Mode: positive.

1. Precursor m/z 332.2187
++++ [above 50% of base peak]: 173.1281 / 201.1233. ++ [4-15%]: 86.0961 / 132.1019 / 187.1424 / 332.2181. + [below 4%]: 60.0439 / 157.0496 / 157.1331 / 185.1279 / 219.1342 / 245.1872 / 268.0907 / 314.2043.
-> Ion C15H30N3O5+, likely [M+H]+ of C15H29N3O5; structure open. tR 2.8 min.
Annotated peaks: 332.2181 = precursor; 201.1233 = C9H17N2O3+ (C6H13NO2 lost); 187.1424 = C9H19N2O2+ (C6H11NO3 lost); 173.1281 = C8H17N2O2+ (C7H13NO3 lost); 132.1019 = C6H14NO2+; 86.0961 = C5H12N+
Structure candidates for C15H29N3O5 [M+H]+, most likely first: Ser-Leu-Leu, CC(C)CC(NC(=O)C(CC(C)C)NC(=O)C(N)CO)C(=O)O (0.14); Ser-Ile-Leu, CCC(C)C(NC(=O)C(N)CO)C(=O)NC(CC(C)C)C(=O)O (0.06); Ser-Leu-Ile, CCC(C)C(NC(=O)C(CC(C)C)NC(=O)C(N)CO)C(=O)O (0.05); Ser-Ile-Ile, CCC(C)C(NC(=O)C(NC(=O)C(N)CO)C(C)CC)C(=O)O (0.04); something else (0.71)

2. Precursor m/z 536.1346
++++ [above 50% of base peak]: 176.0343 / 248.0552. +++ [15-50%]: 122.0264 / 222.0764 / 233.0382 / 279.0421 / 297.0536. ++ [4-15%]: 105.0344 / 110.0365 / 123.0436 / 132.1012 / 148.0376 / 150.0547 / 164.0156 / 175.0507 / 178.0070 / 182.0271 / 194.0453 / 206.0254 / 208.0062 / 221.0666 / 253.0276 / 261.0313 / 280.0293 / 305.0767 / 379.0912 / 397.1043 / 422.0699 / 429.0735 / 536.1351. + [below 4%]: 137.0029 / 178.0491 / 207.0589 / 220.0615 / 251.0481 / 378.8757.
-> Ion C23H26N3O10S+, likely [M+H]+ of C23H25N3O10S; structure open. This scan alone may not settle the call. tR 3.8 min.
Annotated peaks: 536.1351 = precursor; 429.0735 = C20H17N2O7S+ (C3H9NO3 lost); 422.0699 = C22H16NO6S+ (CH10N2O4 lost); 379.0912 = C20H15N2O6+ (C3H11NO4S lost); 305.0767 = C14H13N2O6+; 280.0293 = C8H10NO10+; 222.0764 = C11H12NO4+; 221.0666 = C8H13O7+; 208.0062 = C9H6NO3S+; 194.0453 = C9H8NO4+; 182.0271 = C8H8NO2S+; 178.0070 = C7H4N3OS+; 176.0343 = C9H6NO3+; 175.0507 = C9H7N2O2+; 164.0156 = C8H6NOS+; 150.0547 = C8H8NO2+; 132.1012 = C6H14NO2+; 123.0436 = C7H7O2+; 122.0264 = C3H8NO2S+; 105.0344 = C7H5O+

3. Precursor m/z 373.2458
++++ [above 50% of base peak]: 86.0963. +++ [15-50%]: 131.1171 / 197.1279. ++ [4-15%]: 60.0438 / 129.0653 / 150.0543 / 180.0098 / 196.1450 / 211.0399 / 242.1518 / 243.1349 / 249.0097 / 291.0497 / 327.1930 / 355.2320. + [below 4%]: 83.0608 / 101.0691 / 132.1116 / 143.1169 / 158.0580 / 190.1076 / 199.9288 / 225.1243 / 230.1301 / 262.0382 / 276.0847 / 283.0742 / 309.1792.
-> Best ion formula, uncertain: C17H33N4O5+. This ion alone may not settle the call. tR 2.7 min.
Annotated peaks: 355.2320 = C17H31N4O4+ (H2O lost); 327.1930 = C16H27N2O5+ (CH6N2 lost); 243.1349 = C11H19N2O4+ (C6H14N2O lost); 197.1279 = C10H17N2O2+ (C7H16N2O3 lost); 196.1450 = C10H18N3O+ (C7H15NO4 lost); 150.0543 = C8H8NO2+; 131.1171 = C6H15N2O+; 129.0653 = C5H9N2O2+; 86.0963 = C5H12N+; 60.0438 = C2H6NO+

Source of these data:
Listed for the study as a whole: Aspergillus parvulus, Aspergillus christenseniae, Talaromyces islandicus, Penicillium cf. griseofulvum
Mass spectrometer: 6545 Q-TOF LC/MS
Project: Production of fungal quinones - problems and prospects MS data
